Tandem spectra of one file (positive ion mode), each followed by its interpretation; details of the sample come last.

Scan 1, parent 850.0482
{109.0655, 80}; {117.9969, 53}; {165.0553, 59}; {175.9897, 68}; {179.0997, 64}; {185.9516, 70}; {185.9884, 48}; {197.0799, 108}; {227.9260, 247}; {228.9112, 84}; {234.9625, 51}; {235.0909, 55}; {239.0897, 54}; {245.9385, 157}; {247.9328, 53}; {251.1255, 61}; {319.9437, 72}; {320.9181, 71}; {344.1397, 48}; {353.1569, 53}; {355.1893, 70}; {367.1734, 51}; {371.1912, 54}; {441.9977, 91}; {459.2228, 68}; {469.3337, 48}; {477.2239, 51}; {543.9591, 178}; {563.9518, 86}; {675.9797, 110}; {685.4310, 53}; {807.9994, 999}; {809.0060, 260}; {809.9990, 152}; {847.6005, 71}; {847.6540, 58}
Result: Mass differences fit C3H6 to 807.9994. Low-mass fragments fit 109.0655 C7H9O+. tR 8.6 min.

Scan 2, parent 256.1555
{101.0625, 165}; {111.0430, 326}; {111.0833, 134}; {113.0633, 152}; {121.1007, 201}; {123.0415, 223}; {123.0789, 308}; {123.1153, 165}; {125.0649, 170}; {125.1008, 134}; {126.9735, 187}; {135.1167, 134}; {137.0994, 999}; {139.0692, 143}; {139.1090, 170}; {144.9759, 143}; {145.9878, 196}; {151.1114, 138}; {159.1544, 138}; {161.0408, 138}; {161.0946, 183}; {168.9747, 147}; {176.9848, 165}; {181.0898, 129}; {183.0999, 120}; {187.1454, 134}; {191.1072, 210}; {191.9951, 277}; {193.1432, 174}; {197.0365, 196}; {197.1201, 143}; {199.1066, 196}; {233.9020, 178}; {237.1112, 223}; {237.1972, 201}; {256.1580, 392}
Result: Tentative composition C13H22NO4+. A better scan would help confirm this. Much of the strong signal is not assigned to this ion. tR 8.7 min.

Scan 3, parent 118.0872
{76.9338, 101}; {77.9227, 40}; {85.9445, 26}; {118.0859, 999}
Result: Composition C5H12NO2+; not identified further. A better scan would help confirm this. tR 8.7 min.

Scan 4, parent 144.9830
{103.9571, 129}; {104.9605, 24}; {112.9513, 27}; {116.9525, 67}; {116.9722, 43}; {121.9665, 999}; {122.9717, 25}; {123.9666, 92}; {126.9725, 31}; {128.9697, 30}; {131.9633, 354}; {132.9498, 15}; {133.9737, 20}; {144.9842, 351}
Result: Likely inorganic or metal-containing ion. tR 8.7 min.

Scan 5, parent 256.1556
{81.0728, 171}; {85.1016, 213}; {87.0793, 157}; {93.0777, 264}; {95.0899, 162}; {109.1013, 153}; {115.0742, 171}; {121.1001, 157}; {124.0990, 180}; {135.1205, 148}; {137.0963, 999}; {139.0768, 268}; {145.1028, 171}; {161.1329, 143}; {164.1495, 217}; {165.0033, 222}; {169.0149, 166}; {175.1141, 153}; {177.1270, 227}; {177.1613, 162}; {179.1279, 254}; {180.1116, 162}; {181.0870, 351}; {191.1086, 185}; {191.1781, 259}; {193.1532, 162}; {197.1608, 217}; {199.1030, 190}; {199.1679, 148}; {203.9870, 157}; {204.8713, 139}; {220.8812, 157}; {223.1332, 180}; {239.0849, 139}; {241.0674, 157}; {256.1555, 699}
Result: Composition C13H22NO4+; not identified further. A better scan would help confirm this. tR 8.7 min.

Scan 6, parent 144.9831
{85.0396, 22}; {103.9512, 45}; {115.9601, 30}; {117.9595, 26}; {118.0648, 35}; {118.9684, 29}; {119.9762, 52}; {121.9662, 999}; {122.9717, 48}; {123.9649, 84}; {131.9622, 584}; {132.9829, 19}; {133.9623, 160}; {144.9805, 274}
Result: Likely inorganic or metal-containing ion. tR 8.7 min.

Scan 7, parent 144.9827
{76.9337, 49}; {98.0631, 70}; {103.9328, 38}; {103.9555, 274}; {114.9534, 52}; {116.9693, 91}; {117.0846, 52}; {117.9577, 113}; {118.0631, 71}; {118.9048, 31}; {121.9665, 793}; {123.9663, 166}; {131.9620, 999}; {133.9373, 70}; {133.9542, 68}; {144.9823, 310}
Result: Likely inorganic or metal-containing ion. tR 8.7 min.

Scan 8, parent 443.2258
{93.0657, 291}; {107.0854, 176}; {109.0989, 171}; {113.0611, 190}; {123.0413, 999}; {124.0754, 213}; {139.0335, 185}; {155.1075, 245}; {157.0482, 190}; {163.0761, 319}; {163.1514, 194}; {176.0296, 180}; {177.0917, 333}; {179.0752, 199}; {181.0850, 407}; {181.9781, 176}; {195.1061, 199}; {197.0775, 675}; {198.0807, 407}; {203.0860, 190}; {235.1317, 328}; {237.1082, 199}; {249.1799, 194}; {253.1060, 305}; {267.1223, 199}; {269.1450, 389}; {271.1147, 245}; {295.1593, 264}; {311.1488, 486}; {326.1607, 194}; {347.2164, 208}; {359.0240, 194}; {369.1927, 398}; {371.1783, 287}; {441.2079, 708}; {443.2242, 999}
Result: Low-mass fragments fit 155.1075 C9H15O2+, 107.0854 C8H11+. tR 8.8 min.

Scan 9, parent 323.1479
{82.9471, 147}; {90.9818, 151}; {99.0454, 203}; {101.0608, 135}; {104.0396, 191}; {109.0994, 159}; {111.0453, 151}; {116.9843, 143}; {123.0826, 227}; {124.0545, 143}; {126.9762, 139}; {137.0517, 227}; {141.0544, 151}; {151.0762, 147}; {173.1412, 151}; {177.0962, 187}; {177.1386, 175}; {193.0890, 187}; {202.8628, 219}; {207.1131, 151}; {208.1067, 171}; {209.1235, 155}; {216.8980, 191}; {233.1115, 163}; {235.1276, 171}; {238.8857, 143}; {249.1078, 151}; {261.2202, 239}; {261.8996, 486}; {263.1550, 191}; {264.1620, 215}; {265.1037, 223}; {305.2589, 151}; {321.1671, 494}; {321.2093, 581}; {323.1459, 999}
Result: Tentative composition C15H24NaO6+. The call may need more than this one scan. Much of the strong signal is not assigned to this ion. tR 8.8 min.

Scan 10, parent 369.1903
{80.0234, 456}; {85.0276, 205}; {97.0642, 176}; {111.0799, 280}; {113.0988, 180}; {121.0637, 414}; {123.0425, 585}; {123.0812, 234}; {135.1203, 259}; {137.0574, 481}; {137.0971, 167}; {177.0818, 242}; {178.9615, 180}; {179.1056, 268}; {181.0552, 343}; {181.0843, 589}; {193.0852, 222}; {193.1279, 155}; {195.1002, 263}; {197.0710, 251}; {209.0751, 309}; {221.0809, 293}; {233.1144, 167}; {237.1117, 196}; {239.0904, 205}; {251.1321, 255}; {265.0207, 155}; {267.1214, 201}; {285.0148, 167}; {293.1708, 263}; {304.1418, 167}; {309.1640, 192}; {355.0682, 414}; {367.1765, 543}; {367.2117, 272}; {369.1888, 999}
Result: Tentative composition C19H29O7+. The call may need more than this one scan. Much of the strong signal is not assigned to this ion. tR 8.8 min.

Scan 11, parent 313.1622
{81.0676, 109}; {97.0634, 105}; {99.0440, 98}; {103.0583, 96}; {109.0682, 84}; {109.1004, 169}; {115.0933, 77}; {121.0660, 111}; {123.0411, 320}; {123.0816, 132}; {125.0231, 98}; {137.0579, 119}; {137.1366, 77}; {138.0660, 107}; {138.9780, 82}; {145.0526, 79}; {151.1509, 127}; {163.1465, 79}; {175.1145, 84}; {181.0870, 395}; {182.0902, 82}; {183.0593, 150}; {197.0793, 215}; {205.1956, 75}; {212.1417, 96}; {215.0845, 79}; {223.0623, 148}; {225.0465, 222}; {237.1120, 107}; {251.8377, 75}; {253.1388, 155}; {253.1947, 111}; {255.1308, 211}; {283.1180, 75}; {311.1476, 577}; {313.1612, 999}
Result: Tentative composition C14H26NaO6+. The call may need more than this one scan. tR 8.8 min.

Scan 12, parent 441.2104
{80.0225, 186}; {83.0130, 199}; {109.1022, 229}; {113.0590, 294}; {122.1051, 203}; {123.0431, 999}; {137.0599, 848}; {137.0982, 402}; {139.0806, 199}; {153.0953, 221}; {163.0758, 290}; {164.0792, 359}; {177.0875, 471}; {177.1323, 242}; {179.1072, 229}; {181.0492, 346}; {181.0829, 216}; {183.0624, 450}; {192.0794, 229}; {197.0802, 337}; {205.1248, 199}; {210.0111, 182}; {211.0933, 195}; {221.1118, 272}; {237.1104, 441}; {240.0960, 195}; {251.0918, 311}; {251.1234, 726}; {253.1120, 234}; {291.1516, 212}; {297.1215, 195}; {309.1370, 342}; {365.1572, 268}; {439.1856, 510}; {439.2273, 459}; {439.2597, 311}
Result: Low-mass fragments fit 109.1022 C8H13+, 83.0130 C4H3O2+. tR 8.8 min.

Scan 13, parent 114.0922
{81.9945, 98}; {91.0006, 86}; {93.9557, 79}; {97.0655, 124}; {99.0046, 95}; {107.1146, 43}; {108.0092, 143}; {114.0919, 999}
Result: Tentative composition C6H12NO+. A better scan would help confirm this. tR 8.8 min.

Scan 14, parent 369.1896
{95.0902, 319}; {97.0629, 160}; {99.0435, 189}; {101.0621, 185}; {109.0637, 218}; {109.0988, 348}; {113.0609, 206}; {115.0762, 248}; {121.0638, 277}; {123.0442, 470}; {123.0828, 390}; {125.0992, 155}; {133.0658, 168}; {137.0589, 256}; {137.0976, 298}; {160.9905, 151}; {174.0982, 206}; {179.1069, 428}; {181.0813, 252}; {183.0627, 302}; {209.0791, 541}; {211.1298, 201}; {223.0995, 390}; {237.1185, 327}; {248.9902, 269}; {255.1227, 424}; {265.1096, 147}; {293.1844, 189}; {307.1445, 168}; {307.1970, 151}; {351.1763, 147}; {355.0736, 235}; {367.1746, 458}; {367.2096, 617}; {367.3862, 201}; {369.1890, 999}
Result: Tentative composition C19H29O7+. The call may need more than this one scan. tR 8.8 min.

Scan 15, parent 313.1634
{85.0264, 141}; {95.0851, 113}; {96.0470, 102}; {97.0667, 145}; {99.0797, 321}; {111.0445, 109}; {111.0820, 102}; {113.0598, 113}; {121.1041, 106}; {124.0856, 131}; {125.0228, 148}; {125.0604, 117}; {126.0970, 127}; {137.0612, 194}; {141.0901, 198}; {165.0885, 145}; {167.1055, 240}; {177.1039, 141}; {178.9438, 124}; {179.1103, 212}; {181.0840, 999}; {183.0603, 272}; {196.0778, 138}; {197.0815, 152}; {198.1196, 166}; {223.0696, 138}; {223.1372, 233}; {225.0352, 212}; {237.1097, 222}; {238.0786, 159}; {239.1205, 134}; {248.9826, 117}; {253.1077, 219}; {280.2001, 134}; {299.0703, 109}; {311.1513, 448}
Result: Mass differences fit C6H10O4 to 167.1055. Low-mass fragments fit 125.0604 C7H9O2+, 95.0851 C7H11+. tR 8.8 min.

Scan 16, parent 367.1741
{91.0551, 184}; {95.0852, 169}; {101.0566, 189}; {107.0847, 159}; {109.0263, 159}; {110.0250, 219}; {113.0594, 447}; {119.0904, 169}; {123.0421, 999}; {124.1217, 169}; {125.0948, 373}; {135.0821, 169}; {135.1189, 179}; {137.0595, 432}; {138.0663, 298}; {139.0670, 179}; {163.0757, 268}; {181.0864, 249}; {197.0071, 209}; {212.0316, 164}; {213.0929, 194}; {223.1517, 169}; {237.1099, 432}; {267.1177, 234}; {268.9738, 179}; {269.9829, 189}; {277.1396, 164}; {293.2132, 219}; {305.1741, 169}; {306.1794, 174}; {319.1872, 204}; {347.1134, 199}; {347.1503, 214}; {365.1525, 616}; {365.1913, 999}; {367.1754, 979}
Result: Tentative composition C17H28NaO7+. The call may need more than this one scan. tR 8.8 min.

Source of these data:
Organism or sample type: Eggerthella lenta
Acquired on: maXis
Preparation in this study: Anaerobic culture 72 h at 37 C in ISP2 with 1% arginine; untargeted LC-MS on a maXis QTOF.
Sample metadata: time: 72 h; medium: ISP2 with 1% arginine; strain: 14A; setting: anaerobic, 37 C; method: maXis
Project: UCSF E lenta cultures of 30 isolates
